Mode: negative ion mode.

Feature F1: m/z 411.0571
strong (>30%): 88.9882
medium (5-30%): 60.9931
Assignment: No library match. Tentative formulas, best first: C17H15O12- (score 0.90, explains 81%). If right, neutral C17H16O12, [M-H]-. Assuming C17H15O12-: peaks explained: 88.9882 C2HO4-, 60.9931 CHO3-. CE 27.5.

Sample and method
Species named by the depositors: Persicaria chinensis
Instrument: Q Exactive
Study: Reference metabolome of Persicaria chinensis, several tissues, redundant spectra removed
